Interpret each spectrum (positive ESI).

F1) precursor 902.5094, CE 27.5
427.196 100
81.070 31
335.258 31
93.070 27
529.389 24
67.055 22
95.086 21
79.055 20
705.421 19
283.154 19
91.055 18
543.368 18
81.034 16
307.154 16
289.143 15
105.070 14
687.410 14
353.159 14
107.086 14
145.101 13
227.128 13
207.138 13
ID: C45H76NO17+; most likely C45H72O17 as [M+NH4]+. No structure assigned. (p = 0.85).
Annotated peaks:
- m/z 67.055 C5H7+
- m/z 79.055 C6H7+
- m/z 81.034 C5H5O+
- m/z 81.070 C6H9+
- m/z 91.055 C7H7+
- m/z 93.070 C7H9+
- m/z 95.086 C7H11+
- m/z 105.070 C8H9+
- m/z 107.086 C8H11+
- m/z 145.101 C11H13+
- m/z 207.138 C13H19O2+
- m/z 227.128 C12H19O4+
- m/z 283.154 C15H23O5+
- m/z 289.143 C17H21O4+
- m/z 307.154 C17H23O5+
- m/z 427.196 C21H31O9+
- m/z 529.389 C33H53O5+
- m/z 543.368 C33H51O6+
- m/z 705.421 C39H61O11+ loss of C6H15NO6

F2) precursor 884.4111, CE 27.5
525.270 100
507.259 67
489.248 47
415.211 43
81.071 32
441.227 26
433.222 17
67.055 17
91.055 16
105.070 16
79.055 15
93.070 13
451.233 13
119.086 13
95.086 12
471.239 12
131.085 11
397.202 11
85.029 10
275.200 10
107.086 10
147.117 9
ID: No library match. No confident formula. Fragments with one fitting formula: 147.117 C11H15+, 131.085 C10H11+, 119.086 C9H11+, 107.086 C8H11+, 105.070 C8H9+, 95.086 C7H11+, 93.070 C7H9+, 91.055 C7H7+, 85.029 C4H5O2+. Possible markers: 91.055 (benzyl or tropylium).

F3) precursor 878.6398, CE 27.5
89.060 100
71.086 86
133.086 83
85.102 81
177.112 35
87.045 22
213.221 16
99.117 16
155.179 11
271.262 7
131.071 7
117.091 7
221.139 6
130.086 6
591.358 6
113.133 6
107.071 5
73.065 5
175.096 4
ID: [M+NH4]+ of C43H88O16; a weak lead is CCCCCCCCCCCCCOCCOCCOCCOCCOCCOCCOCCOCCOCCOCCOCCOCCOCCOCCOCCO or something close to it. (p = 0.51).
Ranked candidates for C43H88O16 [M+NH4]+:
- 0.28 CCCCCCCCCCCCCOCCOCCOCCOCCOCCOCCOCCOCCOCCOCCOCCOCCOCCOCCOCCO
- 0.07 CC(C)CCCCCCCCCCOCCOCCOCCOCCOCCOCCOCCOCCOCCOCCOCCOCCOCCOCCOCCO
- 0.65 something else
Annotated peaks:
- m/z 71.086 C5H11+
- m/z 73.065 C4H9O+
- m/z 85.102 C6H13+
- m/z 87.045 C4H7O2+
- m/z 89.060 C4H9O2+
- m/z 99.117 C7H15+
- m/z 107.071 C4H11O3+
- m/z 113.133 C8H17+
- m/z 117.091 C6H13O2+
- m/z 131.071 C6H11O3+
- m/z 133.086 C6H13O3+
- m/z 155.179 C11H23+
- m/z 175.096 C8H15O4+
- m/z 177.112 C8H17O4+
- m/z 213.221 C14H29O+
- m/z 221.139 C10H21O5+
- m/z 591.358 C26H55O14+

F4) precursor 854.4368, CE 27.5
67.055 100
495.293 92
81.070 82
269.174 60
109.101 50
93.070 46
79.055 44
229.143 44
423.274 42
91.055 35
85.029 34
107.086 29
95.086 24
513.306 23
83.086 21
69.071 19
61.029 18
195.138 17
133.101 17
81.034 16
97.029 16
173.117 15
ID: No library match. No confident formula. Fragments with one fitting formula: 173.117 C9H17O3+, 133.101 C10H13+, 109.101 C8H13+, 107.086 C8H11+, 97.029 C5H5O2+, 95.086 C7H11+, 93.070 C7H9+, 91.055 C7H7+, 85.029 C4H5O2+, 83.086 C6H11+, 81.070 C6H9+, 81.034 C5H5O+, 79.055 C6H7+. Possible markers: 91.055 (benzyl or tropylium).

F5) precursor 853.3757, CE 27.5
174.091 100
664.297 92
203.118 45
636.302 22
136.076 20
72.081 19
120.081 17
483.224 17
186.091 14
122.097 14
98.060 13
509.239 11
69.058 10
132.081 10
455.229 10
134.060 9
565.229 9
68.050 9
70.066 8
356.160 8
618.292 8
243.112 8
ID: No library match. No confident formula. Fragments with one fitting formula: 174.091 C11H12NO+, 136.076 C8H10NO+, 134.060 C8H8NO+, 132.081 C9H10N+, 122.097 C8H12N+, 120.081 C8H10N+, 98.060 C5H8NO+. Possible markers: 136.076 (tyrosine immonium), 120.081 (phenylalanine immonium).

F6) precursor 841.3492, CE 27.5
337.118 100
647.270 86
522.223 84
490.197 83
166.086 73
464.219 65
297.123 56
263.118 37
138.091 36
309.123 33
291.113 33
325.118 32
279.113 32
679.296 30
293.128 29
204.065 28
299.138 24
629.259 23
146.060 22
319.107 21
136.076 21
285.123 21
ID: Best ion formula, uncertain: C41H53N4O15+. This spectrum alone may not be enough to confirm it. (p = 0.56).
Ranked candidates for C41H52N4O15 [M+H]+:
- 0.29 COC(=O)C1C(=O)c2c([nH]c(Cc3[nH]c(C=O)c(C)c3CCOC3OC(CO)C(O)C(O)C3O)c2C)C1c1[nH]c(CC2NC(=O)C(C(O)CO)=C2C)c(C)c1CCC(=O)O
- 0.71 something else
Annotated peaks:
- m/z 136.076 C8H10NO+
- m/z 138.091 C8H12NO+
- m/z 146.060 C9H8NO+
- m/z 166.086 C9H12NO2+
- m/z 204.065 C11H10NO3+
- m/z 263.118 C17H15N2O+
- m/z 279.113 C17H15N2O2+
- m/z 291.113 C18H15N2O2+
- m/z 297.123 C17H17N2O3+
- m/z 325.118 C18H17N2O4+
- m/z 464.219 C26H30N3O5+
- m/z 490.197 C24H30N2O9+•
- m/z 522.223 C28H32N3O7+
- m/z 647.270 C33H43O13+ loss of C8H10N4O2

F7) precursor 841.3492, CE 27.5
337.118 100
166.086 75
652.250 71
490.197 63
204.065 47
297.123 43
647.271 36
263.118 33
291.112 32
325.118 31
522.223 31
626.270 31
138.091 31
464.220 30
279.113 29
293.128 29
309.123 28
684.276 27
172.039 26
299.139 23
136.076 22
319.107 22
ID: [M+H]+ of C41H52N4O15; a weak lead is COC(=O)C1C(=O)c2c([nH]c(Cc3[nH]c(C=O)c(C)c3CCOC3OC(CO)C(O)C(O)C3O)c2C)C1c1[nH]c(CC2NC(=O)C(C(O)CO)=C2C)c(C)c1CCC(=O)O or something close to it. Class: Tetrapyrroles and derivatives. (p = 0.54).
Ranked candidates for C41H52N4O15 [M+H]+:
- 0.54 COC(=O)C1C(=O)c2c([nH]c(Cc3[nH]c(C=O)c(C)c3CCOC3OC(CO)C(O)C(O)C3O)c2C)C1c1[nH]c(CC2NC(=O)C(C(O)CO)=C2C)c(C)c1CCC(=O)O
- 0.03 COC(=O)C1C(=O)c2c([nH]c(Cc3[nH]c(C=O)c(C)c3CCO)c2C)C1c1[nH]c(CC2NC(=O)C(C(O)CO)=C2C)c(C)c1CCC(=O)OC1OC(CO)C(O)C(O)C1O (in silico)
- 0.43 something else
Annotated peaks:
- m/z 136.076 C8H10NO+
- m/z 138.091 C8H12NO+
- m/z 166.086 C9H12NO2+
- m/z 172.039 C10H6NO2+
- m/z 204.065 C11H10NO3+
- m/z 263.118 C17H15N2O+
- m/z 279.113 C17H15N2O2+
- m/z 291.112 C18H15N2O2+
- m/z 325.118 C18H17N2O4+
- m/z 337.118 C19H17N2O4+
- m/z 464.220 C26H30N3O5+
- m/z 490.197 C27H28N3O6+
- m/z 522.223 C28H32N3O7+
- m/z 626.270 C29H42N2O13+•
- m/z 684.276 C34H42N3O12+ loss of C7H11NO3

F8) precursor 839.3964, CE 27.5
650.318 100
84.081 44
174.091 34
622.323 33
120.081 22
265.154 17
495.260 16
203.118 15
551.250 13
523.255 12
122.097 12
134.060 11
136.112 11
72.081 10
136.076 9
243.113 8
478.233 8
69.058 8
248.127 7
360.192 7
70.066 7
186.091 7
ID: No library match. No confident formula. Fragments with one fitting formula: 174.091 C11H12NO+, 136.112 C9H14N+, 136.076 C8H10NO+, 134.060 C8H8NO+, 122.097 C8H12N+, 120.081 C8H10N+, 84.081 C5H10N+. Possible markers: 120.081 (phenylalanine immonium), 84.081 (lysine or pipecolate immonium).

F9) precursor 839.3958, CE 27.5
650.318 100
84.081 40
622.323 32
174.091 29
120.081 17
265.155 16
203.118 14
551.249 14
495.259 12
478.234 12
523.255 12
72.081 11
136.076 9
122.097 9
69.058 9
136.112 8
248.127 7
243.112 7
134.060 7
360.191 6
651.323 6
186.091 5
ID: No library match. No confident formula. Fragments with one fitting formula: 174.091 C11H12NO+, 136.112 C9H14N+, 136.076 C8H10NO+, 134.060 C8H8NO+, 122.097 C8H12N+, 120.081 C8H10N+, 84.081 C5H10N+. Possible markers: 120.081 (phenylalanine immonium), 84.081 (lysine or pipecolate immonium).

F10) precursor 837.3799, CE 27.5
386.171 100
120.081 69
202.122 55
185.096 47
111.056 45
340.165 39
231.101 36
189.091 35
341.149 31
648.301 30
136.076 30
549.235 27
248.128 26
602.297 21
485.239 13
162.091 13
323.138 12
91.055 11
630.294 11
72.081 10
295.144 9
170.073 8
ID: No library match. No confident formula. Fragments with one fitting formula: 136.076 C8H10NO+, 120.081 C8H10N+, 111.056 C5H7N2O+, 91.055 C7H7+. Possible markers: 136.076 (tyrosine immonium), 120.081 (phenylalanine immonium).

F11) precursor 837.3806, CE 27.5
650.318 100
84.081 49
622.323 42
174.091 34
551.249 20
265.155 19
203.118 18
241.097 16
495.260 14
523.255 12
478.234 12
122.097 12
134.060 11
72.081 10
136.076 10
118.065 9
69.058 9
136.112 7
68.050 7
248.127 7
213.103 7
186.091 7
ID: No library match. No confident formula. Fragments with one fitting formula: 174.091 C11H12NO+, 136.112 C9H14N+, 136.076 C8H10NO+, 134.060 C8H8NO+, 122.097 C8H12N+, 118.065 C8H8N+, 84.081 C5H10N+. Possible markers: 84.081 (lysine or pipecolate immonium).

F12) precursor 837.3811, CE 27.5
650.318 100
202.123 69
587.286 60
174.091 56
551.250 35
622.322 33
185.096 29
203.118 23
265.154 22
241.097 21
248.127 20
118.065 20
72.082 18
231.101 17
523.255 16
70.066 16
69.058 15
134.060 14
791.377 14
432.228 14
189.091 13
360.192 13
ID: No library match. No confident formula. Mass differences fit CH2O2 to 791.377. Fragments with one fitting formula: 174.091 C11H12NO+, 134.060 C8H8NO+, 118.065 C8H8N+.

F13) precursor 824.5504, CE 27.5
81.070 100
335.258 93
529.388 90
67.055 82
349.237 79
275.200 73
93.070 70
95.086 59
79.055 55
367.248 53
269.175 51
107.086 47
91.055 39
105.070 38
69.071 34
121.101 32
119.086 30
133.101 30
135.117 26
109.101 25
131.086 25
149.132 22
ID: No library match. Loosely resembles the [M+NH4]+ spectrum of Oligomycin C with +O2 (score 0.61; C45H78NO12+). No confident formula. Fragments with one fitting formula: 149.132 C11H17+, 135.117 C10H15+, 133.101 C10H13+, 131.086 C10H11+, 121.101 C9H13+, 119.086 C9H11+, 109.101 C8H13+, 107.086 C8H11+, 105.070 C8H9+, 95.086 C7H11+, 93.070 C7H9+, 91.055 C7H7+, 81.070 C6H9+, 79.055 C6H7+. Possible markers: 91.055 (benzyl or tropylium).

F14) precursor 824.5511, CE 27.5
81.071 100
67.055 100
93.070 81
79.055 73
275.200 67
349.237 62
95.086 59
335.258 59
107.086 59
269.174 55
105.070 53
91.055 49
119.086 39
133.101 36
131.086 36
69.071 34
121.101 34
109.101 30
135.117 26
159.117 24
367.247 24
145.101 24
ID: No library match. No confident formula. Fragments with one fitting formula: 159.117 C12H15+, 145.101 C11H13+, 135.117 C10H15+, 133.101 C10H13+, 131.086 C10H11+, 121.101 C9H13+, 119.086 C9H11+, 109.101 C8H13+, 107.086 C8H11+, 105.070 C8H9+, 95.086 C7H11+, 93.070 C7H9+, 91.055 C7H7+. Possible markers: 91.055 (benzyl or tropylium).

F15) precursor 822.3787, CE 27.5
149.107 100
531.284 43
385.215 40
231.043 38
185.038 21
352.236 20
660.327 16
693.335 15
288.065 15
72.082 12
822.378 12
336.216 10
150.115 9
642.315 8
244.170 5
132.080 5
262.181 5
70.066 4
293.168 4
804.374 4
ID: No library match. No confident formula. Mass differences fit C6H10O5 to 660.327. Fragments with one fitting formula: 149.107 C9H13N2+.

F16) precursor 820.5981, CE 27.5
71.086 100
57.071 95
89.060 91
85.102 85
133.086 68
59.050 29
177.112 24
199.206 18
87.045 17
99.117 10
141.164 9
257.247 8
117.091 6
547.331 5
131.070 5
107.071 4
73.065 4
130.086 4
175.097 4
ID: C40H86NO15+; most likely C40H82O15 as [M+NH4]+. No structure assigned. (p = 0.86).
Ranked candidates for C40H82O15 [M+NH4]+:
- 0.30 CCCCCCCCCCCCOCCOCCOCCOCCOCCOCCOCCOCCOCCOCCOCCOCCOCCOCCO
- 0.70 something else
Annotated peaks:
- m/z 57.071 C4H9+
- m/z 59.050 C3H7O+
- m/z 71.086 C5H11+
- m/z 73.065 C4H9O+
- m/z 85.102 C6H13+
- m/z 87.045 C4H7O2+
- m/z 89.060 C4H9O2+
- m/z 99.117 C7H15+
- m/z 107.071 C4H11O3+
- m/z 117.091 C6H13O2+
- m/z 131.070 C6H11O3+
- m/z 133.086 C6H13O3+
- m/z 141.164 C10H21+
- m/z 175.097 C8H15O4+
- m/z 177.112 C8H17O4+
- m/z 199.206 C13H27O+
- m/z 257.247 C16H33O2+

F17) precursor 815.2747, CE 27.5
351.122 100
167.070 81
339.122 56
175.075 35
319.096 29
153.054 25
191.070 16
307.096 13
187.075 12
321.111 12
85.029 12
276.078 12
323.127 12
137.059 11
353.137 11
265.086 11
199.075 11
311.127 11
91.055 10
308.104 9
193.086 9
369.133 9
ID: Best ion formula, uncertain: C40H47O18+. (p = 0.59).
Annotated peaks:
- m/z 85.029 C4H5O2+
- m/z 91.055 C7H7+
- m/z 137.059 C8H9O2+
- m/z 153.054 C8H9O3+
- m/z 167.070 C9H11O3+
- m/z 175.075 C11H11O2+
- m/z 187.075 C12H11O2+
- m/z 191.070 C11H11O3+
- m/z 193.086 C11H13O3+
- m/z 199.075 C13H11O2+
- m/z 265.086 C17H13O3+
- m/z 276.078 C18H12O3+•
- m/z 311.127 C19H19O4+
- m/z 339.122 C20H19O5+
- m/z 369.133 C21H21O6+

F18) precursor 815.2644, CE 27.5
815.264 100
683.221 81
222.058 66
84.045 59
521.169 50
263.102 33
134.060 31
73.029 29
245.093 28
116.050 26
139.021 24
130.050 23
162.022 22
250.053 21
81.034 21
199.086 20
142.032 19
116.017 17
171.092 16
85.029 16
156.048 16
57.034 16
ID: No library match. No confident formula. Fragments with one fitting formula: 171.092 C11H11N2+, 134.060 C8H8NO+, 130.050 C5H8NO3+, 116.050 C8H6N+, 85.029 C4H5O2+, 84.045 C4H6NO+, 81.034 C5H5O+. Possible markers: 84.045 (glutamate or glutamine fragment).

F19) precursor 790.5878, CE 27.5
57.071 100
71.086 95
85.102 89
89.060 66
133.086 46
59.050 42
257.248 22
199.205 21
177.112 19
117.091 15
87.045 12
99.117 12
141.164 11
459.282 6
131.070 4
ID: C39H84NO14+; most likely C39H80O14 as [M+NH4]+. No structure assigned. (p = 0.76).
Ranked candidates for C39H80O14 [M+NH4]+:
- 0.15 CCCCCCCCCCOCC(C)OCC(C)OCC(C)OCCOCCOCCOCCOCCOCCOCCOCCOCCOCCO (in silico)
- 0.03 CCCCCCCCCCCCCOCCOCCOCCOCCOCCOCCOCCOCCOCCOCCOCCOCCOCCO
- 0.82 something else
Annotated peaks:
- m/z 57.071 C4H9+
- m/z 59.050 C3H7O+
- m/z 71.086 C5H11+
- m/z 85.102 C6H13+
- m/z 87.045 C4H7O2+
- m/z 89.060 C4H9O2+
- m/z 99.117 C7H15+
- m/z 117.091 C6H13O2+
- m/z 131.070 C6H11O3+
- m/z 133.086 C6H13O3+
- m/z 141.164 C10H21+
- m/z 177.112 C8H17O4+
- m/z 199.205 C13H27O+
- m/z 257.248 C16H33O2+
- m/z 459.282 C20H43O11+

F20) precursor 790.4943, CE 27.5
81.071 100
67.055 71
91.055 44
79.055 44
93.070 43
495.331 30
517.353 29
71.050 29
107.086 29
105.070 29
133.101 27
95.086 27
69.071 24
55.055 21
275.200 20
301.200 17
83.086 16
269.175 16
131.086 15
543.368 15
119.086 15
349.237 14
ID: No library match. No confident formula. Fragments with one fitting formula: 133.101 C10H13+, 131.086 C10H11+, 119.086 C9H11+, 107.086 C8H11+, 105.070 C8H9+, 95.086 C7H11+, 93.070 C7H9+, 91.055 C7H7+, 83.086 C6H11+, 81.071 C6H9+. Possible markers: 91.055 (benzyl or tropylium).

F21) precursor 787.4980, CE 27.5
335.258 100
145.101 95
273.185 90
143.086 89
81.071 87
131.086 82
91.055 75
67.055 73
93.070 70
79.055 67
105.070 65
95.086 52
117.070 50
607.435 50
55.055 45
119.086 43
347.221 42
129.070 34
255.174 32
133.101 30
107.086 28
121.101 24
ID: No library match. No confident formula. Mass differences fit C6H12O6 to 607.435. Fragments with one fitting formula: 145.101 C11H13+, 143.086 C11H11+, 133.101 C10H13+, 131.086 C10H11+, 129.070 C10H9+, 121.101 C9H13+, 119.086 C9H11+, 117.070 C9H9+, 107.086 C8H11+, 105.070 C8H9+, 95.086 C7H11+, 93.070 C7H9+, 91.055 C7H7+, 81.071 C6H9+, 79.055 C6H7+. Possible markers: 91.055 (benzyl or tropylium).

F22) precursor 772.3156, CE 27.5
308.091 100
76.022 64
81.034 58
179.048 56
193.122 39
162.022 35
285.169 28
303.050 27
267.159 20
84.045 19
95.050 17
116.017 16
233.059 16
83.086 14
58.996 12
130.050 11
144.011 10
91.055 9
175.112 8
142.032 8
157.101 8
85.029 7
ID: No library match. No confident formula. Fragments with one fitting formula: 157.101 C12H13+, 130.050 C5H8NO3+, 95.050 C6H7O+, 91.055 C7H7+, 85.029 C4H5O2+, 84.045 C4H6NO+, 83.086 C6H11+, 81.034 C5H5O+. Possible markers: 84.045 (glutamate or glutamine fragment).

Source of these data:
Organism listed for the study: Passiflora edulis
Instrument: Q Exactive
Project: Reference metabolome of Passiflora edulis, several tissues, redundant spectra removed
